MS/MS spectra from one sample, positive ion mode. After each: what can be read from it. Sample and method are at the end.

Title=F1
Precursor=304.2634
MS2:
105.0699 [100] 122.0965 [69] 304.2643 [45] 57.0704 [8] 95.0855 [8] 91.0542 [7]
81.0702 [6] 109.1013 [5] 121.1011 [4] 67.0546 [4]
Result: Peaks explained: 122.0965 C8H12N+, 105.0699 C8H9+, 95.0855 C7H11+, 91.0542 C7H7+, 81.0702 C6H9+, 57.0704 C4H9+. Likely Phenylethylamide 303.3, CCCCCCCCCCCC(=O)NCCc1ccccc1 or a close isomer (C20H33NO, [M+H]+). Confidence 0.74. tR 7.5 min.
Chance of each structure for C20H33NO [M+H]+: Phenylethylamide 303.3, CCCCCCCCCCCC(=O)NCCc1ccccc1: 0.74 | none of these: 0.26

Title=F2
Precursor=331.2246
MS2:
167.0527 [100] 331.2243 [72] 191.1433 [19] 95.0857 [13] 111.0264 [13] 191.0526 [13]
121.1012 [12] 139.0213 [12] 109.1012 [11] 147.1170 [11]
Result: Composition C19H32NaO3+; not identified further. This ion alone may not settle the call. tR 7.5 min.

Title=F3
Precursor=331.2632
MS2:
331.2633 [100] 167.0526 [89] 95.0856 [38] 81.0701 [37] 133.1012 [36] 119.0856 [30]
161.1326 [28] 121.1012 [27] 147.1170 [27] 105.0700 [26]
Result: Fragments: 161.1326 C12H17+, 133.1012 C10H13+, 121.1012 C9H13+, 119.0856 C9H11+, 95.0856 C7H11+, 81.0701 C6H9+. Composition C22H35O2+; not identified further. Likely class: Fatty Acyls. Confidence 1.00. tR 7.5 min.

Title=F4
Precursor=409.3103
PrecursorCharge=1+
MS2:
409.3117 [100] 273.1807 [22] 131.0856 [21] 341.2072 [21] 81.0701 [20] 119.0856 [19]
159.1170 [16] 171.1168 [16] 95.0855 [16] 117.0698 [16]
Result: Assigned ions: 171.1168 C13H15+, 159.1170 C12H15+, 131.0856 C10H11+, 119.0856 C9H11+, 95.0855 C7H11+, 81.0701 C6H9+. Best ion formula, uncertain: C28H41O2+. Confidence 0.60. tR 7.6 min.

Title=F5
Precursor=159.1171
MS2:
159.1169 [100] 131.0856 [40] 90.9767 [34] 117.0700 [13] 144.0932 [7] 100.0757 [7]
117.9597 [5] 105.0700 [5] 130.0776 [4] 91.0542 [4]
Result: Losses from the precursor: C2H4 to 131.0856, C3H6 to 117.0700. C12H15+; most likely C12H16O as [M+H-H2O]+. No structure assigned. This scan alone may not settle the call. Confidence 0.73. tR 7.7 min.
Chance of each structure for C12H16O [M+H-H2O]+: 1,6-dimethyl-3,4-dihydro-2H-naphthalen-1-ol, Cc1ccc2c(c1)CCCC2(C)O: 0.08 | 4,6-dimethyl-1,2,3,4-tetrahydronaphthalen-1-ol, Cc1ccc2c(c1)C(C)CCC2O: 0.08 | 2,2,4-trimethyl-1,3-dihydroinden-1-ol, Cc1cccc2c1CC(C)(C)C2O: 0.04 | 2,2,6-trimethyl-1,3-dihydroinden-1-ol, Cc1ccc2c(c1)C(O)C(C)(C)C2: 0.03 | none of these: 0.77

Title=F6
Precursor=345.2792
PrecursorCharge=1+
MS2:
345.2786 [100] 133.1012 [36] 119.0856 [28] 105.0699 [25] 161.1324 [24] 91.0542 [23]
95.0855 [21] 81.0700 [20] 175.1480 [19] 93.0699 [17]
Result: Probably FA 22:4;O methyl ester, C23H38O3, as [M+H-H2O]+. Confidence 0.77. tR 7.7 min.

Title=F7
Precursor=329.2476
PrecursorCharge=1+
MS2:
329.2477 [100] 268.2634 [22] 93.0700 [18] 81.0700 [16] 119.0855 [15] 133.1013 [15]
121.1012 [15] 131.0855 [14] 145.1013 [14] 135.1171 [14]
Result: Main product ions: 93.0700 C7H9+, 81.0700 C6H9+. Composition C22H33O2+; not identified further. Confidence 1.00. tR 7.7 min.

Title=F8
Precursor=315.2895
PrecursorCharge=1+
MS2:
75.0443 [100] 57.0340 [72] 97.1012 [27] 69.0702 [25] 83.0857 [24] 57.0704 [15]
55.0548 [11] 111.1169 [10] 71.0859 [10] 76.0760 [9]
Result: Peaks explained: 97.1012 C7H13+, 75.0443 C3H7O2+, 69.0702 C5H9+, 57.0340 C3H5O+. Probably MG O-16:1, C19H38O3, as [M+H]+. Confidence 0.75. tR 7.8 min.

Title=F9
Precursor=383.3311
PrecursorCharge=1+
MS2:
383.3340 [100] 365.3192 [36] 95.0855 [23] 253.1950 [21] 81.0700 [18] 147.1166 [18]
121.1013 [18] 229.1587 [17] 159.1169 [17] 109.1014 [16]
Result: Fragments with one fitting formula: 159.1169 C12H15+, 147.1166 C11H15+, 121.1013 C9H13+, 109.1014 C8H13+, 95.0855 C7H11+, 81.0700 C6H9+. tR 7.8 min.

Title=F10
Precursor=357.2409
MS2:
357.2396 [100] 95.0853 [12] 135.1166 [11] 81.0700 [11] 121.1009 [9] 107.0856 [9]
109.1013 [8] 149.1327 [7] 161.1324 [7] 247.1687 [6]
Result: Fragments with one fitting formula: 161.1324 C12H17+, 149.1327 C11H17+, 135.1166 C10H15+, 121.1009 C9H13+, 109.1013 C8H13+, 107.0856 C8H11+, 95.0853 C7H11+, 81.0700 C6H9+. tR 7.8 min.

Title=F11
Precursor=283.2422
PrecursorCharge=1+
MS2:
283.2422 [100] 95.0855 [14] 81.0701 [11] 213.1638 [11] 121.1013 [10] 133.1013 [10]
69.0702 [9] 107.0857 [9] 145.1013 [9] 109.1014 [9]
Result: Composition C21H31+; not identified further. This scan alone may not settle the call. Confidence 0.93. tR 7.8 min.
Chance of each structure for C21H34O2 [M+H-2H2O]+: C=CC1CCC2C3C(O)CC4CC(O)CCC4(C)C3CCC12C: 0.13 | C=CC1CCC2C3CCC4CC(O)CCC4(C)C3CC(O)C12C: 0.07 | none of these: 0.80

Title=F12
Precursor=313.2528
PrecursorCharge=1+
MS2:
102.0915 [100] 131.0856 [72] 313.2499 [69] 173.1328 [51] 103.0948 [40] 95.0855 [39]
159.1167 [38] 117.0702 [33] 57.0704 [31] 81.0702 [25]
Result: Fragments with one fitting formula: 173.1328 C13H17+, 159.1167 C12H15+, 131.0856 C10H11+, 117.0702 C9H9+, 102.0915 C5H12NO+, 95.0855 C7H11+, 81.0702 C6H9+, 57.0704 C4H9+. tR 7.8 min.

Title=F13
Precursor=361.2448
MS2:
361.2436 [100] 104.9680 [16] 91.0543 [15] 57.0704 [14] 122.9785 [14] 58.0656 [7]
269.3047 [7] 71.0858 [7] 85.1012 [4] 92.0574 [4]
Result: Fragments with one fitting formula: 91.0543 C7H7+, 85.1012 C6H13+, 71.0858 C5H11+, 58.0656 C3H8N+. Often a marker: 91.0543 (benzyl or tropylium); isomers are possible. tR 7.9 min.

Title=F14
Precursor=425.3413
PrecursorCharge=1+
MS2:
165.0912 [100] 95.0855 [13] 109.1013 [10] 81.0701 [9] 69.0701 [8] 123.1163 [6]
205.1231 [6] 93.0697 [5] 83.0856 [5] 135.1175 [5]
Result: Fragments: 165.0912 C10H13O2+, 109.1013 C8H13+, 95.0855 C7H11+. Tentatively alpha-Tocotrienol, CC(C)=CCCC(C)=CCCC(C)=CCCC1(C)CCc2c(C)c(O)c(C)c(C)c2O1 or a related isomer (C29H44O2, [M+H]+). Likely class: Prenol lipids. Confidence 0.52. tR 7.9 min.
Chance of each structure for C29H44O2 [M+H]+: alpha-Tocotrienol, CC(C)=CCCC(C)=CCCC(C)=CCCC1(C)CCc2c(C)c(O)c(C)c(C)c2O1: 0.37 | C=CC(=C(C)CCC=C(C)CCCC(C)C)C1(C)CCc2c(C)c(O)c(C)c(C)c2O1: 0.03 | none of these: 0.60

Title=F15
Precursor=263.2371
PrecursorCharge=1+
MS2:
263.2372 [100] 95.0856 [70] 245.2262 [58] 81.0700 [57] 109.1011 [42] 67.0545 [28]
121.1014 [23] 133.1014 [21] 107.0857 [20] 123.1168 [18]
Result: Losses from the precursor: H2O to 245.2262. Assigned ions: 245.2262 C18H29+, 95.0856 C7H11+. Composition C18H31O+; not identified further. Confidence 1.00. tR 8.0 min.

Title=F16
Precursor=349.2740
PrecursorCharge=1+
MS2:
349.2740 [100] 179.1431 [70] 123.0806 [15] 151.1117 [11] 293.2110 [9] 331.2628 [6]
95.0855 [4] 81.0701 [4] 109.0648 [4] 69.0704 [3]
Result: Losses from the precursor: C4H8 to 293.2110. Tentatively 12,15-Epoxy-13,14-dimethyleicosa-10,12,14-trienoic acid, CCCCCc1oc(C=CCCCCCCCCC(=O)O)c(C)c1C or a related isomer (C22H36O3, [M+H]+). Confidence 0.54. tR 8.0 min.
Chance of each structure for C22H36O3 [M+H]+: 12,15-Epoxy-13,14-dimethyleicosa-10,12,14-trienoic acid, CCCCCc1oc(C=CCCCCCCCCC(=O)O)c(C)c1C: 0.54 | none of these: 0.46

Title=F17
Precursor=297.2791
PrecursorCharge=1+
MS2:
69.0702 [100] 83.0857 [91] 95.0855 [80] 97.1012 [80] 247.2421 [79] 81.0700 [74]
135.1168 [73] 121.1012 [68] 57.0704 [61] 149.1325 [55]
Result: Peaks explained: 247.2421 C18H31+, 97.1012 C7H13+, 95.0855 C7H11+, 83.0857 C6H11+, 81.0700 C6H9+, 69.0702 C5H9+. Tentatively the lipid FA 18:1 methyl ester (C19H36O2, [M+H]+). Confidence 0.65. tR 8.0 min.

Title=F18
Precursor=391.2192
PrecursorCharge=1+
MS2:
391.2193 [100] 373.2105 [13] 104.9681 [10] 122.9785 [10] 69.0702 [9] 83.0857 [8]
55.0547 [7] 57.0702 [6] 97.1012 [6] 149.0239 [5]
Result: Fragments with one fitting formula: 97.1012 C7H13+, 83.0857 C6H11+, 69.0702 C5H9+, 57.0702 C4H9+, 55.0547 C4H7+. tR 8.0 min.

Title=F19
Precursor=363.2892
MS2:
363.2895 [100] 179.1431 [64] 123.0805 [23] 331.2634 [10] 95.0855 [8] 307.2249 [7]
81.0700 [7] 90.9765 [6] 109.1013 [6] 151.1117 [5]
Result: Losses from the precursor: CH4O to 331.2634. Main product ions: 179.1431 C12H19O+, 123.0805 C8H11O+. Tentatively methyl 11-(3,4-dimethyl-5-pentylfuran-2-yl)undec-10-enoate, CCCCCc1oc(C=CCCCCCCCCC(=O)OC)c(C)c1C or a related isomer (C23H38O3, [M+H]+). Likely class: Fatty Acyls. Confidence 0.56. tR 8.0 min.
Chance of each structure for C23H38O3 [M+H]+: methyl 11-(3,4-dimethyl-5-pentylfuran-2-yl)undec-10-enoate, CCCCCc1oc(C=CCCCCCCCCC(=O)OC)c(C)c1C: 0.56 | none of these: 0.44

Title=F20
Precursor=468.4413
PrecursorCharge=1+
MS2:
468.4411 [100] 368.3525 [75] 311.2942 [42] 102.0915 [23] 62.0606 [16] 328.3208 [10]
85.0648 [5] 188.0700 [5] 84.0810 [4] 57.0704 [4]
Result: Fragments: 368.3525 C23H46NO2+, 311.2942 C20H39O2+, 102.0915 C5H12NO+, 62.0606 C2H8NO+. Likely CCCCCCCCCCCCCCCCCC(=O)OCCN1C(C)(C)CC(O)CC1(C)C or a close isomer (C29H57NO3, [M+H]+). Confidence 0.72. tR 8.0 min.
Chance of each structure for C29H57NO3 [M+H]+: CCCCCCCCCCCCCCCCCC(=O)OCCN1C(C)(C)CC(O)CC1(C)C: 0.72 | none of these: 0.28

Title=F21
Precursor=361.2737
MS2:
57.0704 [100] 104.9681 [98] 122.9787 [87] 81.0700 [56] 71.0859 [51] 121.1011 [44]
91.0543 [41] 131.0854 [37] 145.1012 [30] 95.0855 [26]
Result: Assigned ions: 121.1011 C9H13+, 81.0700 C6H9+, 71.0859 C5H11+, 57.0704 C4H9+. Best ion formula, uncertain: C23H37O3+. Confidence 0.80. tR 8.1 min.

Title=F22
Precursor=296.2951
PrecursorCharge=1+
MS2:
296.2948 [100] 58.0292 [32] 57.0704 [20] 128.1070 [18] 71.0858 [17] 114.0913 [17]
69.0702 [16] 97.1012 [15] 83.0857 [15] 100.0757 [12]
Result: Fragments: 128.1070 C7H14NO+, 114.0913 C6H12NO+, 71.0858 C5H11+, 69.0702 C5H9+, 58.0292 C2H4NO+, 57.0704 C4H9+. Tentatively the lipid FA 18:1 amide of methylamine (C19H37NO, [M+H]+). Confidence 0.56. tR 8.1 min.

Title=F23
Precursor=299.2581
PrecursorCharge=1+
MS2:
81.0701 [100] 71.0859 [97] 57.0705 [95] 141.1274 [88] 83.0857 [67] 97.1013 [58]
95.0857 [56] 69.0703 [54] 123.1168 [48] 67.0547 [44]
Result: Assigned ions: 141.1274 C9H17O+, 81.0701 C6H9+, 71.0859 C5H11+, 57.0705 C4H9+. C18H35O3+; most likely C18H34O3 as [M+H]+. No structure assigned. Confidence 0.83. tR 8.2 min.
Chance of each structure for C18H34O3 [M+H]+: 9-Oxooctadecanoic acid, CCCCCCCCCC(=O)CCCCCCCC(=O)O: 0.30 | 10-Oxooctadecanoic acid, CCCCCCCCC(=O)CCCCCCCCC(=O)O: 0.05 | FA 18:1+1O, CCCCCCCCC1OC1CCCCCCCC(=O)O: 0.04 | none of these: 0.61

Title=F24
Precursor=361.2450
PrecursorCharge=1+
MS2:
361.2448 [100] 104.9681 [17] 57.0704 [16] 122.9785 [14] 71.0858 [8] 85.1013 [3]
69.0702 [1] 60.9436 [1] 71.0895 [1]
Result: Fragments with one fitting formula: 85.1013 C6H13+, 71.0858 C5H11+, 69.0702 C5H9+. tR 8.3 min.

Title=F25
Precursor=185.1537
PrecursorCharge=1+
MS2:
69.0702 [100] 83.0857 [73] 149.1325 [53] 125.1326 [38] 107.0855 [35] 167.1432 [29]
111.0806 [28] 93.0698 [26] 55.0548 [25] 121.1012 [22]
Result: Losses from the precursor: H2O to 167.1432, 2 H2O to 149.1325, C2H4O2 to 125.1326. Main product ions: 167.1432 C11H19O+, 149.1325 C11H17+, 125.1326 C9H17+, 107.0855 C8H11+, 83.0857 C6H11+, 69.0702 C5H9+. Likely delta-Undecalactone, CCCCCCC1CCCC(=O)O1 or a close isomer (C11H20O2, [M+H]+). Confidence 0.78. tR 8.3 min.
Chance of each structure: delta-Undecalactone, CCCCCCC1CCCC(=O)O1 as [M+H]+: 0.15 | 11-hydroxyundecanoic acid, O=C(O)CCCCCCCCCCO as [M+H-H2O]+: 0.06 | CCCCCCC1(C)CCC(=O)O1 as [M+H]+: 0.04 | none of these: 0.75

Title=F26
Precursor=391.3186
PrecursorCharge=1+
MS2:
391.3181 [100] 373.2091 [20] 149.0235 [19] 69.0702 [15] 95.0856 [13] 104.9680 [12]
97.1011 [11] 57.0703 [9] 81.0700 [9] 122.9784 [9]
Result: Best ion formula, uncertain: C23H44NaO3+. This ion alone may not settle the call. Confidence 0.83. tR 8.3 min.

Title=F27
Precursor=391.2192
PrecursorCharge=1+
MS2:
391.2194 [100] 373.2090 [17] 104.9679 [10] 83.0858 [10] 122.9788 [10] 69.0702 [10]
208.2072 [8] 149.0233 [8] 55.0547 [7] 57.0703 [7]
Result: Losses from the precursor: H2O to 373.2090. Fragments with one fitting formula: 83.0858 C6H11+, 69.0702 C5H9+, 57.0703 C4H9+, 55.0547 C4H7+. tR 8.4 min.

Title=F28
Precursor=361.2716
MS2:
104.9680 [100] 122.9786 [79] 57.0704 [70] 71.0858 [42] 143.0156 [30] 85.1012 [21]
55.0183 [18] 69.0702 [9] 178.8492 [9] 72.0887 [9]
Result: Composition C21H38NaO3+; not identified further. This ion alone may not settle the call. tR 8.5 min.

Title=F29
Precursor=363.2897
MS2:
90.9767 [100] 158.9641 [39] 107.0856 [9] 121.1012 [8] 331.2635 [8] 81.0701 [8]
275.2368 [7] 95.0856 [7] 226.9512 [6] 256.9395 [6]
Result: Best ion formula, uncertain: C23H39O3+. This scan alone may not settle the call. Some main peaks are unassigned, so the spectrum may be mixed. tR 8.5 min.

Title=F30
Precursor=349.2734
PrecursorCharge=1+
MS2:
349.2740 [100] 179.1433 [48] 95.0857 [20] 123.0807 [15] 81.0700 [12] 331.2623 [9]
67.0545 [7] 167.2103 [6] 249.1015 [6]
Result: Losses from the precursor: H2O to 331.2623. Best ion formula, uncertain: C22H37O3+. This scan alone may not settle the call. Confidence 0.87. tR 8.5 min.

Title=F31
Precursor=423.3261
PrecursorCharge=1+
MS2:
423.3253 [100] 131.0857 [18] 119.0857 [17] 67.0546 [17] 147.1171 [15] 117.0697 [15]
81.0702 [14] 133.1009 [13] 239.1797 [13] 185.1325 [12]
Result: Main product ions: 147.1171 C11H15+, 131.0857 C10H11+, 119.0857 C9H11+, 67.0546 C5H7+. Best ion formula, uncertain: C29H43O2+. Confidence 0.89. tR 8.5 min.

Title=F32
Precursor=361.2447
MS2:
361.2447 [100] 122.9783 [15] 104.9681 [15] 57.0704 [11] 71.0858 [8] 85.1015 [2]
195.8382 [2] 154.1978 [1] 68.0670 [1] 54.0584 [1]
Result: Fragments with one fitting formula: 85.1015 C6H13+, 71.0858 C5H11+. tR 8.6 min.

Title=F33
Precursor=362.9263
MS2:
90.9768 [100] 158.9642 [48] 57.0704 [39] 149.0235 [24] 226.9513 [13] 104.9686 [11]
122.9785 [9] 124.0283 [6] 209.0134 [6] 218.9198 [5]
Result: Probably not a sample metabolite as such: salt cluster ion, C5H5O10Na6+. Confidence 0.94. tR 8.6 min.

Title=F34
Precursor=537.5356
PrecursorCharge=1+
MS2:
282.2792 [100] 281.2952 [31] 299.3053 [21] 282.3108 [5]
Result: Fragment formulas: 299.3053 C18H39N2O+, 282.2792 C18H36NO+, 281.2952 C18H37N2+. Likely N-[2-(hexadecanoylamino)ethyl]hexadecanamide, CCCCCCCCCCCCCCCC(=O)NCCNC(=O)CCCCCCCCCCCCCCC or a close isomer (C34H68N2O2, [M+H]+). Confidence 0.72. tR 8.7 min.
Chance of each structure for C34H68N2O2 [M+H]+: N-[2-(hexadecanoylamino)ethyl]hexadecanamide, CCCCCCCCCCCCCCCC(=O)NCCNC(=O)CCCCCCCCCCCCCCC: 0.72 | 2-hexyl-N-[2-(2-hexyldecanoylamino)ethyl]decanamide, CCCCCCCCC(CCCCCC)C(=O)NCCNC(=O)C(CCCCCC)CCCCCCCC: 0.04 | none of these: 0.24

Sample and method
Source given for the study: environmental samples
Acquired on: Q Exactive
Method: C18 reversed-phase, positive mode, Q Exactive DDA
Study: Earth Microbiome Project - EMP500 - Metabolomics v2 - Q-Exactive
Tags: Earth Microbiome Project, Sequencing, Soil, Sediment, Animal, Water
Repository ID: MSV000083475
